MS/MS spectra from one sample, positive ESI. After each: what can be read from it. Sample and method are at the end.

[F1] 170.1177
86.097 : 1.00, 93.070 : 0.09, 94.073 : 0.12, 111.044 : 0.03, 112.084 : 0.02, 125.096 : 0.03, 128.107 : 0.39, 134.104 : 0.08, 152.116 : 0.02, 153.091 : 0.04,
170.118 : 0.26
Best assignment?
Ion C9H16NO2+, likely [M+H]+ of C9H15NO2; structure open. RT = 360 s.
Peak assignments: 86.097: C5H12N+ (loss of C4H4O2) | 93.070: C7H9+ (loss of C2H7NO2) | 128.107: C7H14NO+ (loss of C2H2O) | 153.091: C9H13O2+ (loss of NH3) | 170.118: precursor

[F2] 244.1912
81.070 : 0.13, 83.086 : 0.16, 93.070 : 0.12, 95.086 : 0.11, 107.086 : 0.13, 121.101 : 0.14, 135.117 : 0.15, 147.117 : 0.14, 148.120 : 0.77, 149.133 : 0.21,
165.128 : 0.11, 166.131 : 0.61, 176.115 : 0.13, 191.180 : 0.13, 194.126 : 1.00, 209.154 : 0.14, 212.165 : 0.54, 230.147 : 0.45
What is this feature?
Tentative composition C13H26NO3+. Much of the strong signal is not assigned to this ion. RT = 503 s

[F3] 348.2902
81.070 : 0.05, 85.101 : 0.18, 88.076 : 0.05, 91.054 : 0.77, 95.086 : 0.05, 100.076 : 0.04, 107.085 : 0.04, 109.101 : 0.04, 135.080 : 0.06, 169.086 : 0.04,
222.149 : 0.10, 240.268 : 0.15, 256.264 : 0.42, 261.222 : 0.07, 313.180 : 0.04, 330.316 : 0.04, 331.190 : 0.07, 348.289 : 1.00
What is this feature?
Tentative composition C22H38NO2+. RT = 569 s.
Peak assignments: 81.070: C6H9+ | 85.101: C6H13+ | 88.076: C4H10NO+ | 91.054: C7H7+ | 95.086: C7H11+ | 100.076: C5H10NO+ | 107.085: C8H11+ | 109.101: C8H13+ | 135.080: C9H11O+ | 222.149: C13H20NO2+ | 240.268: C16H34N+ | 256.264: C16H34NO+ (loss of C6H4O) | 261.222: C18H29O+ (loss of C4H9NO) | 348.289: precursor

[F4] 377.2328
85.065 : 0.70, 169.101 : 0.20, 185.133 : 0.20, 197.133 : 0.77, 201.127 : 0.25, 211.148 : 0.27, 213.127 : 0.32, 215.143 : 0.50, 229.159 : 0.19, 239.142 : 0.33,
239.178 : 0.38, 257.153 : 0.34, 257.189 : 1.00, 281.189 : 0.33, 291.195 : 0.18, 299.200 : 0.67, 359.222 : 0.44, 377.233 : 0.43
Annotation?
Ion C22H33O5+, likely [M+H]+ of C22H32O5; structure open. RT = 395 s.
Peak assignments: 85.065: C5H9O+ | 169.101: C13H13+ | 185.133: C14H17+ | 197.133: C15H17+ | 201.127: C14H17O+ | 211.148: C16H19+ | 213.127: C15H17O+ | 215.143: C15H19O+ | 229.159: C16H21O+ | 257.153: C17H21O2+ | 291.195: C18H27O3+ (loss of C4H6O2) | 299.200: C20H27O2+ (loss of C2H6O3) | 359.222: C22H31O4+ (loss of H2O) | 377.233: precursor

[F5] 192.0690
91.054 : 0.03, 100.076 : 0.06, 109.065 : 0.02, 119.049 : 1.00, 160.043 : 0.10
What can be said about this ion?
Tentative composition C7H14NO3S+. The call may need more than this one scan. Much of the strong signal is not assigned to this ion. RT = 334 s

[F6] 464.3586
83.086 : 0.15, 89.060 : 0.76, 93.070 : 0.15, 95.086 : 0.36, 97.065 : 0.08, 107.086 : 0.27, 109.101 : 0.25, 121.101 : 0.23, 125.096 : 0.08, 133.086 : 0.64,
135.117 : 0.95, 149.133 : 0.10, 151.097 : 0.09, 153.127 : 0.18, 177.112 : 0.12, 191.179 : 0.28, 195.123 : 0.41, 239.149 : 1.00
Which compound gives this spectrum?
Ion C24H50NO7+, likely [M+NH4]+ of C24H46O7; structure open. A better scan would help confirm this. RT = 585 s.
Peak assignments: 83.086: C6H11+ | 93.070: C7H9+ | 95.086: C7H11+ | 97.065: C6H9O+ | 107.086: C8H11+ | 109.101: C8H13+ | 121.101: C9H13+ | 125.096: C8H13O+ | 135.117: C10H15+ | 149.133: C11H17+ | 151.097: C6H15O4+ | 153.127: C10H17O+ | 191.179: C14H23+ | 195.123: C8H19O5+ | 239.149: C10H23O6+

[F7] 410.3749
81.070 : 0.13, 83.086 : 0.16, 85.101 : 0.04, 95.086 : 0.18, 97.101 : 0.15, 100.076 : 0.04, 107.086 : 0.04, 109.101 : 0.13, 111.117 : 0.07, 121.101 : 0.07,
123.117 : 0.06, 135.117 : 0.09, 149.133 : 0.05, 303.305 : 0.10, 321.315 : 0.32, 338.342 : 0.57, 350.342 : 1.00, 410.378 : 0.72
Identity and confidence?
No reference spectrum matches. Tentative formulas, best first: C24H48N3O2+ (100% of fragment height). Low-mass fragments fit 135.117 C10H15+, 123.117 C9H15+, 121.101 C9H13+, 111.117 C8H15+, 109.101 C8H13+, 97.101 C7H13+, 95.086 C7H11+, 83.086 C6H11+, 81.070 C6H9+. RT = 722 s

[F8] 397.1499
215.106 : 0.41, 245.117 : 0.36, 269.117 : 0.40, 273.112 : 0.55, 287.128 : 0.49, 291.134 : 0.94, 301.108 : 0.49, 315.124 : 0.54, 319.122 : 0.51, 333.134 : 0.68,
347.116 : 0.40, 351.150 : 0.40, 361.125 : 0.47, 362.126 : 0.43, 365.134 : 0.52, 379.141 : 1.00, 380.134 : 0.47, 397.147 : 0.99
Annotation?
Ion C19H25O9+, likely [M+H]+ of C19H24O9; structure open. A better scan would help confirm this. RT = 252 s.
Peak assignments: 215.106: C14H15O2+ | 245.117: C15H17O3+ | 269.117: C17H17O3+ | 273.112: C16H17O4+ | 287.128: C17H19O4+ | 301.108: C17H17O5+ (loss of C2H8O4) | 315.124: C18H19O5+ (loss of CH6O4) | 333.134: C18H21O6+ (loss of CH2O2 + H2O) | 397.147: precursor

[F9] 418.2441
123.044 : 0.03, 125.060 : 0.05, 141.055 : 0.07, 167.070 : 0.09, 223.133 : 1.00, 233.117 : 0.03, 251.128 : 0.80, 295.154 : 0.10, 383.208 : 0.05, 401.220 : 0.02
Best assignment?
Ion C20H36NO8+, likely [M+NH4]+ of C20H32O8; structure open. RT = 443 s.
Peak assignments: 125.060: C7H9O2+ | 141.055: C7H9O3+ | 167.070: C9H11O3+ | 223.133: C13H19O3+

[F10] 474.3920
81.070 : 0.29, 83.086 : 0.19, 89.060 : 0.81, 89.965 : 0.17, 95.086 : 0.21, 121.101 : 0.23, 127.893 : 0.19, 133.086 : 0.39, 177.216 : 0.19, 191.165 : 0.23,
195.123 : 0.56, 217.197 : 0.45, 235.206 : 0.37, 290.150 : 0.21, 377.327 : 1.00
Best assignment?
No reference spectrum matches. No formula scored well. Low-mass fragments fit 133.086 C6H13O3+, 121.101 C9H13+, 95.086 C7H11+, 89.060 C4H9O2+, 83.086 C6H11+, 81.070 C6H9+. Commonly read as 133.086 (polyethylene glycol unit), 89.060 (polyethylene glycol unit), though other structures fit. RT = 750 s

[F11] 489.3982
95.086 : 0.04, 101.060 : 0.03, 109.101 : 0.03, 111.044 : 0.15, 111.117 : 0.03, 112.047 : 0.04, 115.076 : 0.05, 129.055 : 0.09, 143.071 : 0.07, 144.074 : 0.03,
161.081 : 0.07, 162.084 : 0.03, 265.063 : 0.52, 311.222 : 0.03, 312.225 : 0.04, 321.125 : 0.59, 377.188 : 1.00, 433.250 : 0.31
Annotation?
Tentative composition C27H54NO6+. What was isolated is the M+1 isotope of that ion. RT = 721 s

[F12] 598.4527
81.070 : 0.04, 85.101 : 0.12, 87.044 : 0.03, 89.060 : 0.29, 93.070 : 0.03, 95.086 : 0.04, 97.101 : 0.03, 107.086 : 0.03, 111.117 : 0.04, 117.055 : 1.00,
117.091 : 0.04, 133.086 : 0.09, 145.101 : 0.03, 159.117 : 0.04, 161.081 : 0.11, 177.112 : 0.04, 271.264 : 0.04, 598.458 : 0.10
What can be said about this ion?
Tentatively CCCCCCCCCCCCCOCCOCCOCCOCCOCCOCCOCCOCC(=O)OC or a related isomer (C30H60O10, [M+NH4]+). RT = 678 s.
Peak assignments: 85.101: C6H13+ | 89.060: C4H9O2+ | 111.117: C8H15+ | 117.055: C5H9O3+ | 117.091: C6H13O2+ | 133.086: C6H13O3+ | 161.081: C7H13O4+ | 598.458: precursor
Chance of each structure for C30H60O10 [M+NH4]+: CCCCCCCCCCCCCOCCOCCOCCOCCOCCOCCOCCOCC(=O)OC: 0.59 | not listed: 0.41

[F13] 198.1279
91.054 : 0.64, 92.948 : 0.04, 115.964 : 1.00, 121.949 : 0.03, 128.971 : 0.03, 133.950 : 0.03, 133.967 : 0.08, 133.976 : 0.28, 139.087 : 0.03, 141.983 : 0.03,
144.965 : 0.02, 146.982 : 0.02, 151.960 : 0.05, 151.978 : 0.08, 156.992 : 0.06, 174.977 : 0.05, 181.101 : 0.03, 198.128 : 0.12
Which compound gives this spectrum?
Composition C14H16N+; not identified further. Much of the strong signal is not assigned to this ion. RT = 787 s

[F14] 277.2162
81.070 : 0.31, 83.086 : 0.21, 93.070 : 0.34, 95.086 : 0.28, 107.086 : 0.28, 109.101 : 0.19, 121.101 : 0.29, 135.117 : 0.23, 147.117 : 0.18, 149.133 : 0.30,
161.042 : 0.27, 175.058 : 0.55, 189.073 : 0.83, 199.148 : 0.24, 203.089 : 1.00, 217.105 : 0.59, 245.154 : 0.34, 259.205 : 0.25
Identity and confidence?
Composition C18H29O2+; not identified further. RT = 607 s.
Peak assignments: 81.070: C6H9+ | 83.086: C6H11+ | 93.070: C7H9+ | 95.086: C7H11+ | 107.086: C8H11+ | 109.101: C8H13+ | 121.101: C9H13+ | 135.117: C10H15+ | 147.117: C11H15+ | 149.133: C11H17+ | 199.148: C15H19+ (loss of C3H10O2) | 259.205: C18H27O+ (loss of H2O)

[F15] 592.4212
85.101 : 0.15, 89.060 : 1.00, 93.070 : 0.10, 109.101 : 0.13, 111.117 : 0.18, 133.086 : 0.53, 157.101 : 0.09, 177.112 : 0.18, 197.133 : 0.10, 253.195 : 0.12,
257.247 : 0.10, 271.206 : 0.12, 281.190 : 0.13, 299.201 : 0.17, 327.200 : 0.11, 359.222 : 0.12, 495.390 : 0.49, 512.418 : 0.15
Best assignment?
Tentative composition C34H58NO7+. RT = 701 s.
Peak assignments: 85.101: C6H13+ | 93.070: C7H9+ | 109.101: C8H13+ | 111.117: C8H15+ | 157.101: C12H13+ | 197.133: C15H17+ | 253.195: C19H25+ | 257.247: C16H33O2+ | 271.206: C19H27O+ | 281.190: C20H25O+ | 299.201: C20H27O2+ | 359.222: C22H31O4+

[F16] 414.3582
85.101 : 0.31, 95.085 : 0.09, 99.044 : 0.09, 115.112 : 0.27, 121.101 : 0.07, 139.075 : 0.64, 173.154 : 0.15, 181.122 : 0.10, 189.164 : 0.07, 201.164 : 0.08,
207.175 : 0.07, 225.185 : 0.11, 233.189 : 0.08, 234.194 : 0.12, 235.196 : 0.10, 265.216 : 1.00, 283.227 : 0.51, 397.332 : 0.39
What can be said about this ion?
Ion C24H48NO4+, likely [M+NH4]+ of C24H44O4; structure open. RT = 682 s.
Peak assignments: 85.101: C6H13+ | 95.085: C7H11+ | 99.044: C5H7O2+ | 115.112: C7H15O+ | 121.101: C9H13+ | 139.075: C8H11O2+ | 173.154: C10H21O2+ | 181.122: C11H17O2+ | 189.164: C14H21+ | 201.164: C15H21+ | 207.175: C14H23O+ | 225.185: C14H25O2+ | 283.227: C17H31O3+ | 397.332: C24H45O4+ (loss of NH3)

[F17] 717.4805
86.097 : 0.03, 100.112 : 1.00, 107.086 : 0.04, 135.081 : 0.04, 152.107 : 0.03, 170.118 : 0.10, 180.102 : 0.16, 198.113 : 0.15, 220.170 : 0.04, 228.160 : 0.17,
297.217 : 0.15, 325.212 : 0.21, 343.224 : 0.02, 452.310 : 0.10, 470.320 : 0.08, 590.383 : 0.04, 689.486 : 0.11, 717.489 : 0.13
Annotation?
Ion C39H65N4O8+, likely [M+H]+ of C39H64N4O8; structure open. RT = 646 s.
Peak assignments: 100.112: C6H14N+ | 170.118: C9H16NO2+ | 180.102: C10H14NO2+ | 198.113: C10H16NO3+ | 220.170: C14H22NO+ | 228.160: C12H22NO3+ | 297.217: C16H29N2O3+ | 325.212: C17H29N2O4+ | 590.383: C37H52NO5+ | 689.486: C38H65N4O7+ (loss of CO) | 717.489: precursor
Chance of each structure for C39H64N4O8 [M+H]+: Veraguamide E, C#CCCCC1OC(=O)C(C(C)C)N(C)C(=O)C2CCCN2C(=O)C(C(C)CC)OC(=O)C(C(C)CC)N(C)C(=O)C(C(C)CC)NC(=O)C1C: 0.29 | C#CCCCC1OC(=O)C(C(C)CC)N(C)C(=O)C2CCCN2C(=O)C(C(C)CC)OC(=O)C(C(C)CC)N(C)C(=O)C(C(C)C)NC(=O)C1C: 0.12 | C#CCCCCC1OC(=O)C(C(C)CC)N(C)C(=O)C2CCCN2C(=O)C(C(C)C)OC(=O)C(C(C)CC)N(C)C(=O)C(C(C)C)NC(=O)C1C (in silico): 0.03 | not listed: 0.56

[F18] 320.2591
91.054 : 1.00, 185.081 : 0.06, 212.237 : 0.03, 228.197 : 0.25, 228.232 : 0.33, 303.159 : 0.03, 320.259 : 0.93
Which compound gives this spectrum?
Ion C20H34NO2+, likely [M]+ of C20H34NO2; structure open. RT = 464 s.
Peak assignments: 91.054: C7H7+ | 228.197: C13H26NO2+ (loss of C7H8) | 228.232: C14H30NO+ (loss of C6H4O) | 320.259: precursor
Chance of each structure for C20H34NO2 [M]+: C[N+](C)(CCCCCCCCCCC(=O)O)Cc1ccccc1 (in silico): 0.20 | not listed: 0.80

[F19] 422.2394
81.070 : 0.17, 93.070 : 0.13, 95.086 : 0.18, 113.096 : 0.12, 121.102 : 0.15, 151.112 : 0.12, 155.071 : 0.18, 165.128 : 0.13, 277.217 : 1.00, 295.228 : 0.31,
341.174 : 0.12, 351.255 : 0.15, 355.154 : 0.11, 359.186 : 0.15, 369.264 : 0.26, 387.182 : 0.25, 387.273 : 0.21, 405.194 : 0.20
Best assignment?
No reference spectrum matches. Tentative formulas, best first: C19H36NO9+ (61% of fragment height); C20H40NO4S2+ (61% of fragment height). Low-mass fragments fit 165.128 C11H17O+, 155.071 C8H11O3+, 151.112 C10H15O+, 121.102 C9H13+, 113.096 C7H13O+, 95.086 C7H11+, 93.070 C7H9+, 81.070 C6H9+. RT = 451 s

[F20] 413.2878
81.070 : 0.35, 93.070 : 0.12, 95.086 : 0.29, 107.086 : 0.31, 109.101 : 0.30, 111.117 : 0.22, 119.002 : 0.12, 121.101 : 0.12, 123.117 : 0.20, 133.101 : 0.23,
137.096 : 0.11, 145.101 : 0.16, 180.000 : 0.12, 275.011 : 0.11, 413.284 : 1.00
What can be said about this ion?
Tentative composition C21H42NaO6+. Another ion of the same compound would help confirm this. RT = 673 s.
Peak assignments: 81.070: C6H9+ | 93.070: C7H9+ | 95.086: C7H11+ | 107.086: C8H11+ | 109.101: C8H13+ | 111.117: C8H15+ | 121.101: C9H13+ | 123.117: C9H15+ | 133.101: C10H13+ | 137.096: C9H13O+ | 145.101: C11H13+ | 413.284: precursor

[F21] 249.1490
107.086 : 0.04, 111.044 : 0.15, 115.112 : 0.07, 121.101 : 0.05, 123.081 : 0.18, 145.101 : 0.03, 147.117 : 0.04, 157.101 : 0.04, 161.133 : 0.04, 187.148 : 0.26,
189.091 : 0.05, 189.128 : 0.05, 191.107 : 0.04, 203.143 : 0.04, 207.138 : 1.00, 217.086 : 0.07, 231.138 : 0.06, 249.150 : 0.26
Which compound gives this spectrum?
Composition C15H21O3+; not identified further. A better scan would help confirm this. RT = 502 s.
Peak assignments: 107.086: C8H11+ | 111.044: C6H7O2+ | 115.112: C7H15O+ | 121.101: C9H13+ | 123.081: C8H11O+ | 187.148: C14H19+ (loss of CH2O3) | 189.091: C12H13O2+ (loss of C3H8O) | 189.128: C13H17O+ (loss of C2H4O2) | 203.143: C14H19O+ (loss of CH2O2) | 207.138: C13H19O2+ (loss of C2H2O) | 231.138: C15H19O2+ (loss of H2O) | 249.150: precursor

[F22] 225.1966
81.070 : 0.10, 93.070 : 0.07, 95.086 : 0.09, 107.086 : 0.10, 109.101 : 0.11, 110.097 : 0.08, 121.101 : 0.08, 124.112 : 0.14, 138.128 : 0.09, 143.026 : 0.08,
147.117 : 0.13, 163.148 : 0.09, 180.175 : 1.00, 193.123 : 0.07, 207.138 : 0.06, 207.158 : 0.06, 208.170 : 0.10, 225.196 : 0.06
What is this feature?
Ion C13H25N2O+, likely [M+H]+ of C13H24N2O; structure open. RT = 495 s.
Peak assignments: 81.070: C6H9+ | 93.070: C7H9+ | 95.086: C7H11+ | 107.086: C8H11+ | 109.101: C8H13+ | 110.097: C7H12N+ | 121.101: C9H13+ | 124.112: C8H14N+ | 138.128: C9H16N+ (loss of C4H9NO) | 147.117: C11H15+ (loss of C2H10N2O) | 163.148: C12H19+ (loss of CH6N2O) | 180.175: C12H22N+ (loss of CH3NO) | 208.170: C13H22NO+ (loss of NH3) | 225.196: precursor

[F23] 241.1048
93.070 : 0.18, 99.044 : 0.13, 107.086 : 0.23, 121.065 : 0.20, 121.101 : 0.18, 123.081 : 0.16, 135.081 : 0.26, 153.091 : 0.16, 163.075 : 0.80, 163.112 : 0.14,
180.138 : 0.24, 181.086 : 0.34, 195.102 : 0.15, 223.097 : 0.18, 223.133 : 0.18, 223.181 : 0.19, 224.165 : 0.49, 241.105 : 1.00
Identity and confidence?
Ion C10H18NaO5+, likely [M+Na]+ of C10H18O5; structure open. RT = 305 s.
Peak assignments: 93.070: C7H9+ | 99.044: C5H7O2+ | 107.086: C8H11+ | 121.065: C8H9O+ | 121.101: C9H13+ | 123.081: C8H11O+ | 135.081: C9H11O+ | 153.091: C9H13O2+ (loss of CH5NaO3) | 163.075: C10H11O2+ (loss of H7NaO3) | 181.086: C10H13O3+ (loss of H5NaO2) | 241.105: precursor

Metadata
Source given for the study: environmental samples
Acquired on: Q Exactive
Preparation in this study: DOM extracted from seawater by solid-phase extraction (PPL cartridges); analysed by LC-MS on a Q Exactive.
Method: Q Exactive LC-MS
Material: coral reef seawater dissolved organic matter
Setting: coral reef
Extract: solid-phase extraction (PPL)
Study: DOM - Curacao Coral Reef
Tags: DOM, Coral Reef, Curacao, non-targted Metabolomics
